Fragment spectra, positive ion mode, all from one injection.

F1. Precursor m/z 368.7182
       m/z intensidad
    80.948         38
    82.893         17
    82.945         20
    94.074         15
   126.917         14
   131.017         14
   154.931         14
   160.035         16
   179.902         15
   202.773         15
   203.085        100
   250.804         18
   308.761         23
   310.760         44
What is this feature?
Likely inorganic or metal-containing ion. Observed at 87 s. CE 21.

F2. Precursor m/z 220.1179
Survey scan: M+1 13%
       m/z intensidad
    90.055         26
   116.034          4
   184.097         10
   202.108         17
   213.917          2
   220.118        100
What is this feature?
[M+H]+ of C9H17NO5, probably pantothenic acid, CC(C)(CO)C(O)C(=O)NCCC(=O)O. Observed at 92 s. CE 21.
Fragment ions: 90.055 C3H8NO2+ | 116.034 C4H6NO3+ (piece *C(=O)NCCC(=O)O) | 184.097 C9H14NO3+ | 202.108 C9H16NO4+ | 220.118 C9H18NO5+ (precursor)
Possible structures for C9H17NO5 [M+H]+ (probability): 0.90 pantothenic acid, CC(C)(CO)C(O)C(=O)NCCC(=O)O | 0.10 something else

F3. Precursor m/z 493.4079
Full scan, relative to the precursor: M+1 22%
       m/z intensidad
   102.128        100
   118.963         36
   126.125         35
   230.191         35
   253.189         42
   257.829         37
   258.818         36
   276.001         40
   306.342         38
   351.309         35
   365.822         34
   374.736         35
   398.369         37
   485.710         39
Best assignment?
Tentative composition C30H54NO4+. The selected precursor is its M+1 isotope peak. Observed at 106 s. CE 21.

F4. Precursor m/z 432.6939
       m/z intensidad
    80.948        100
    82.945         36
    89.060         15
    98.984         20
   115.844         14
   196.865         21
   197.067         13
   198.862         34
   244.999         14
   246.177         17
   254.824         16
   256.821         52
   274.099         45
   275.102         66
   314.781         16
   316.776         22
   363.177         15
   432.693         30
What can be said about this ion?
Likely inorganic or metal-containing ion. The spectrum may be mixed. Observed at 101 s. CE 21.

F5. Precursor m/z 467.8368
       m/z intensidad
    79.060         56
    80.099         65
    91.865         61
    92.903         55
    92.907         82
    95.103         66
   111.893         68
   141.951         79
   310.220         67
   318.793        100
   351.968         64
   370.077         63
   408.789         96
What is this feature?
Likely inorganic or metal-containing ion. Observed at 113 s. CE 21.

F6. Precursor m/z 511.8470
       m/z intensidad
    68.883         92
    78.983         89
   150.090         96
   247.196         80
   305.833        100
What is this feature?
Likely inorganic or metal-containing ion. Observed at 96 s. CE 21.

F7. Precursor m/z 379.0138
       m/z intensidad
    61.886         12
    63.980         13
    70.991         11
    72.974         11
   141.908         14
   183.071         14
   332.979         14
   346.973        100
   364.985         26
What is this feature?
Likely inorganic or metal-containing ion. Observed at 96 s. CE 21.

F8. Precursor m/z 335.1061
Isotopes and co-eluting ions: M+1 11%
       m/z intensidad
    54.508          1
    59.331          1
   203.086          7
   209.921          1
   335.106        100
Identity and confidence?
[M+H]+ of C16H18N2O4S; a weak lead is Penicillin G, CC1(C)SC2C(NC(=O)Cc3ccccc3)C(=O)N2C1C(=O)O or something close to it. This scan alone may not settle the call. Observed at 88 s. CE 21.
Fragment ions: 203.086 C8H15N2O2S+ | 335.106 C16H19N2O4S+ (precursor)
Possible structures for C16H18N2O4S [M+H]+ (probability): 0.57 Penicillin G, CC1(C)SC2C(NC(=O)Cc3ccccc3)C(=O)N2C1C(=O)O | 0.05 Cc1ccc(C(=O)NC2C(=O)N3C2SC(C)(C)C3C(=O)O)cc1 | 0.04 benzylpenillic acid, CC1(C)SC2C(C(=O)O)N=C(Cc3ccccc3)N2C1C(=O)O | 0.34 something else

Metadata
Organism or sample type: Homo sapiens; human cytomegalovirus
Instrument: Thermo Orbitrap Exploris 240
Material: cultured primary fibroblast cells
Method: positive mode, reversed phase C18
Treatment: HCMV infection with vehicle (water)
Strain: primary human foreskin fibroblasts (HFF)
Time: 72 hours post infection
Run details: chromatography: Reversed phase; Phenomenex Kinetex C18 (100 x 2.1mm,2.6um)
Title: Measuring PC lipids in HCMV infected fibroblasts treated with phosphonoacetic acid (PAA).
